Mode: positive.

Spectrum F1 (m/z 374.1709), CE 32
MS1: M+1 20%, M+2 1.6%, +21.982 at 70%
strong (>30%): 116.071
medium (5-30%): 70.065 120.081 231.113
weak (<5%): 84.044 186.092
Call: [M+H]+ of C19H23N3O5; a weak lead is O=C1CCC(C(=O)NC(Cc2ccccc2)C(=O)N2CCCC2C(=O)O)N1 or something close to it. Eluted at 8.3 min.
Structure candidates, most likely first: O=C1CCC(C(=O)NC(Cc2ccccc2)C(=O)N2CCCC2C(=O)O)N1 as [M+H]+ 0.62; Glu-Phe-Pro, NC(CCC(=O)O)C(=O)NC(Cc1ccccc1)C(=O)N1CCCC1C(=O)O as [M+H-H2O]+ 0.08; something else 0.30
Peak formulas, by exact mass: 231.113 C13H15N2O2+; 120.081 C8H10N+; 116.071 C5H10NO2+; 84.044 C4H6NO+; 70.065 C4H8N+

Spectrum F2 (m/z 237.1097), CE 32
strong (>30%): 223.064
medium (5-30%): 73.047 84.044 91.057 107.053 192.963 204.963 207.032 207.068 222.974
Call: Likely siloxane background ion. The spectrum may be mixed. Eluted at 8.3 min.

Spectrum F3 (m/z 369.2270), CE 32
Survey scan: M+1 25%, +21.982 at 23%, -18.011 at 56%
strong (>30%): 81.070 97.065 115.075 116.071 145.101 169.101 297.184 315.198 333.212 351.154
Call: Small ions: 169.101 C13H13+, 145.101 C11H13+, 116.071 C5H10NO2+, 115.075 C6H11O2+, 97.065 C6H9O+, 81.070 C6H9+. No formula scored well. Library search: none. Eluted at 8.4 min.

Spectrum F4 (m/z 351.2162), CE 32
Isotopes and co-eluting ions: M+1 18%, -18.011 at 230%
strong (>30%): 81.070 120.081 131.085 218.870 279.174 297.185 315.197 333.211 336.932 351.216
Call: Neutral losses: 3 H2O to 297.185. Small ions: 131.085 C10H11+, 120.081 C8H10N+, 81.070 C6H9+. Possible markers: 120.081 (phenylalanine immonium). No formula scored well. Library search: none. Eluted at 8.4 min.

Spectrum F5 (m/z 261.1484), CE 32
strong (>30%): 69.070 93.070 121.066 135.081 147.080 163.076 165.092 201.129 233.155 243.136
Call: Neutral losses: CO to 233.155, C2H4O2 to 201.129. Small ions: 165.092 C10H13O2+, 135.081 C9H11O+, 93.070 C7H9+, 69.070 C5H9+. No formula scored well. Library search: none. The spectrum may be mixed. Eluted at 8.4 min.

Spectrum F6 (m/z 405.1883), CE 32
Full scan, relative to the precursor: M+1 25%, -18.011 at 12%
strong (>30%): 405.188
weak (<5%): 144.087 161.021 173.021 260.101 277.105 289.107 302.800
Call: Likely formula C20H30O7 ([M+Na]+, ion C20H30NaO7+). Eluted at 8.4 min.
Peak formulas, by exact mass: 405.188 precursor; 277.105 C13H18NaO5+; 260.101 C13H17NaO4+•; 173.021 C8H6NaO3+; 161.021 C7H6NaO3+

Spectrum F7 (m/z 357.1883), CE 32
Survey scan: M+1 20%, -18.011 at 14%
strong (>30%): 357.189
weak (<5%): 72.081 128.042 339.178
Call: Tentative composition C16H30NaO7+. A better scan would help confirm this. Eluted at 8.4 min.

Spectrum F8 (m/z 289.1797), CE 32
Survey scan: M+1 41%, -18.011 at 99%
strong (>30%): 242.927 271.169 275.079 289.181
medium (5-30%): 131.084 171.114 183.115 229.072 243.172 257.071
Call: Ion formula C18H25O3+; adduct and structure open. Eluted at 8.4 min.

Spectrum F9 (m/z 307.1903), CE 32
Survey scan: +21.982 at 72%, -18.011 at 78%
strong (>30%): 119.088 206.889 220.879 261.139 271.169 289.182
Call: Tentative composition C18H27O4+. Eluted at 8.4 min.

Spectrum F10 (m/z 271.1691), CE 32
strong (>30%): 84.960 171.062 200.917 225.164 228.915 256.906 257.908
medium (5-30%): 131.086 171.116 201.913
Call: Neutral losses: CH2O2 to 225.164. Small ions: 131.086 C10H11+. No formula scored well. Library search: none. The spectrum may be mixed. Eluted at 8.4 min.

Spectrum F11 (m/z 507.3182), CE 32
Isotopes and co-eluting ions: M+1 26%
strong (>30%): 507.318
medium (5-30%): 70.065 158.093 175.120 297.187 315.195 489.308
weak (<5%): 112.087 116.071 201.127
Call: Likely formula C26H42N4O6 ([M+H]+, ion C26H43N4O6+). Eluted at 8.4 min.
Peak formulas, by exact mass: 507.318 precursor; 489.308 C26H41N4O5+; 315.195 C20H27O3+; 201.127 C14H17O+; 175.120 C6H15N4O2+; 158.093 C6H12N3O2+; 116.071 C5H10NO2+; 112.087 C5H10N3+; 70.065 C4H8N+

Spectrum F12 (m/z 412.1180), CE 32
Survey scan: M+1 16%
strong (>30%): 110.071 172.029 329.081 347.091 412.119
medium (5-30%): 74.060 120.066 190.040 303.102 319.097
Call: Likely metal adduct ion. Eluted at 8.4 min.

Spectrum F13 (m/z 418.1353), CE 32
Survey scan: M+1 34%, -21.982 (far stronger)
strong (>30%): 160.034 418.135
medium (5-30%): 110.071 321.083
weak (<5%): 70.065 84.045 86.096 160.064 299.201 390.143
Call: Small ions: 110.071 C5H8N3+, 84.045 C4H6NO+. No formula scored well. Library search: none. Eluted at 8.4 min.

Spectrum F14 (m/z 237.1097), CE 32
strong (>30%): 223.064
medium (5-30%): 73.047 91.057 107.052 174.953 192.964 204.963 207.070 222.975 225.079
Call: Likely siloxane background ion. The spectrum may be mixed. Eluted at 8.4 min.

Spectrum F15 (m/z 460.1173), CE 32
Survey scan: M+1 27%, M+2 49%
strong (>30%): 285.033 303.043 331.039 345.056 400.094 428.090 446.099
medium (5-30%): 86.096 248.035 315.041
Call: Small ions: 86.096 C5H12N+. Possible markers: 86.096 (leucine or isoleucine immonium). No formula scored well. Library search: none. Eluted at 8.4 min.

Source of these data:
Species: Homo sapiens
Instrument: Thermo Q Exactive HF-X Orbitrap
Study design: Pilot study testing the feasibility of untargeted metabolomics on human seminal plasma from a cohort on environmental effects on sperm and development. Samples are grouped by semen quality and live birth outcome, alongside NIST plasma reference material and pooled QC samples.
Run details: birth outcome: Live birth; clinical group: normal semen quality; material: seminal plasma; seminal quality: NSQ
Project: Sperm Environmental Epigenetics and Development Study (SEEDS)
